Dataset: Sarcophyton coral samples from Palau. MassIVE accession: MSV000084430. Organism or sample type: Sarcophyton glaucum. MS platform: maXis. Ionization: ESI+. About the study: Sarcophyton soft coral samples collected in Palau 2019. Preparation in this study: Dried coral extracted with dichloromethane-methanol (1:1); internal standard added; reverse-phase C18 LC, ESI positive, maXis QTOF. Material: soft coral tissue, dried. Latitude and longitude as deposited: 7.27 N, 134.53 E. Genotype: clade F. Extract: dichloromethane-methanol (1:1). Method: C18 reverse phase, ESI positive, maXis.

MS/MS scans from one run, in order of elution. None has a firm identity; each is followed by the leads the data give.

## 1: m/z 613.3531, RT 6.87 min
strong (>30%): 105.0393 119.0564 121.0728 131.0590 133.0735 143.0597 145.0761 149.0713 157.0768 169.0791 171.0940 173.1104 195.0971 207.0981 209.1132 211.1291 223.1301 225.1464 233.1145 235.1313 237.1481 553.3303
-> Neutral losses: C2H4O2 to 553.3303. By mass alone: 145.0761 C9H9N2+.

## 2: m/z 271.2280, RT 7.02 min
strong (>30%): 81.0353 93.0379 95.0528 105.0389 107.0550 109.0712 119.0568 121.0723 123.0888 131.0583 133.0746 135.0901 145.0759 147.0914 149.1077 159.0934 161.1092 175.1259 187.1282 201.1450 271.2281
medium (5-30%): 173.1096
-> No annotation.

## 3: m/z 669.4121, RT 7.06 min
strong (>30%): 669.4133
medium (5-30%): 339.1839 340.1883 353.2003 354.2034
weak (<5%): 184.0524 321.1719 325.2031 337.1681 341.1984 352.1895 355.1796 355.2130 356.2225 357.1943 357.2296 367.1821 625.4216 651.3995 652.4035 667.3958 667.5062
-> Tentative formulas, best first: C38H57N2O8+, score 0.48. Neutral losses: H2O to 651.3995.

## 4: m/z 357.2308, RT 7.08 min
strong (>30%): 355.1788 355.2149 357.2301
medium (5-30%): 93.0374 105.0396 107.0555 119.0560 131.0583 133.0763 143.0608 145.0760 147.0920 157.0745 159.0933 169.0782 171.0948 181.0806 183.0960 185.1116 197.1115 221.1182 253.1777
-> By mass alone: 145.0760 C9H9N2+, 143.0608 C9H7N2+, 133.0763 C8H9N2+.

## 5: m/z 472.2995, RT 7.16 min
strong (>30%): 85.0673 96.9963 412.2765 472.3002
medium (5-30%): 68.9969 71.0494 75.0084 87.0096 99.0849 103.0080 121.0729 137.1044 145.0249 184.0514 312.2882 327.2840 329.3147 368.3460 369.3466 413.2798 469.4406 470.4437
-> Neutral losses: C2H4O2 to 412.2765. By mass alone: 71.0494 C4H7O+.

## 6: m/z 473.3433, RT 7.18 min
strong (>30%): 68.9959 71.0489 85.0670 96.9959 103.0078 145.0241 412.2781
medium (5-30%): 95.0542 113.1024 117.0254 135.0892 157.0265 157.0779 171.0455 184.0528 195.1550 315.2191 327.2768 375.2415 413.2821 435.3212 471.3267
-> By mass alone: 71.0489 C4H7O+.

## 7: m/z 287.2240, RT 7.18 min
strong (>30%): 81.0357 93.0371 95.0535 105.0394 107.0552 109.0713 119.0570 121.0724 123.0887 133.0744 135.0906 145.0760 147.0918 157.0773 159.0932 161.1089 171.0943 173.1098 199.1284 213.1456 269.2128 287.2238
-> Neutral losses: H2O to 269.2128. By mass alone: 145.0760 C9H9N2+.

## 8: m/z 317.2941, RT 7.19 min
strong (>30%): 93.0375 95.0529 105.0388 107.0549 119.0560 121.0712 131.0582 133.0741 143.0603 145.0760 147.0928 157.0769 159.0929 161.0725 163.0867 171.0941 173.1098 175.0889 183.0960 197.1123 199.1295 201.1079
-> Unknown.

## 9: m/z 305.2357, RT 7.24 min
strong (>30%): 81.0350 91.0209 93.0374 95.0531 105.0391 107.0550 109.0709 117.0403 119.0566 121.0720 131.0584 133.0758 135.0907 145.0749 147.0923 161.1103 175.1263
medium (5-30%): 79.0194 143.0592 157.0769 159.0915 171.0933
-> No annotation.

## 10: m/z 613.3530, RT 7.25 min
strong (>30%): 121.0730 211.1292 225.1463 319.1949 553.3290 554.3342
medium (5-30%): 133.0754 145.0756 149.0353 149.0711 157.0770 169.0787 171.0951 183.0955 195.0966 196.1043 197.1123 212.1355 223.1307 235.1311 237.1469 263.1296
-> By mass alone: 145.0756 C9H9N2+.

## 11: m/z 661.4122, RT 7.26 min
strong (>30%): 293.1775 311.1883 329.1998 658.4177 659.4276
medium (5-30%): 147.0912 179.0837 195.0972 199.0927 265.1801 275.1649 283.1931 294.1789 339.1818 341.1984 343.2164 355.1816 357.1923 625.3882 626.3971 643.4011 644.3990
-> Neutral losses: H2O to 643.4011, 2 H2O to 625.3882.

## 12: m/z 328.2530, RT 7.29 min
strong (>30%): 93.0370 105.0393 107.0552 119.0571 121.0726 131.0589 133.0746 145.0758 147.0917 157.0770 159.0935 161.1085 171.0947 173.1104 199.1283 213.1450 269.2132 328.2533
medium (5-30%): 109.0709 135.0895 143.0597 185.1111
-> No confident match or formula.

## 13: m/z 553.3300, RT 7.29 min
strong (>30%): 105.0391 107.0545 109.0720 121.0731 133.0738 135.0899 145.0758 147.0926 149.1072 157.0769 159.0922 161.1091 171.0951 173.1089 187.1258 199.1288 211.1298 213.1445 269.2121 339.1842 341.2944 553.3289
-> By mass alone: 149.1072 C9H13N2+, 145.0758 C9H9N2+.

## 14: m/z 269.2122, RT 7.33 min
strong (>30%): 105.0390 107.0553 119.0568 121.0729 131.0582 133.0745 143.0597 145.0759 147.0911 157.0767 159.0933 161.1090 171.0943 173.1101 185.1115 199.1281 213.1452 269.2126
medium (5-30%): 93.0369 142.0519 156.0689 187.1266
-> Unknown.

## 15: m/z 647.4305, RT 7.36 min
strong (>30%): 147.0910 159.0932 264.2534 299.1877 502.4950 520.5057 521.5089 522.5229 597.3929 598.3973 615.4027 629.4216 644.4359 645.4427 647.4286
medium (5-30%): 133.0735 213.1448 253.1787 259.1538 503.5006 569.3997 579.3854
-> Neutral losses: CH4O to 615.4027.
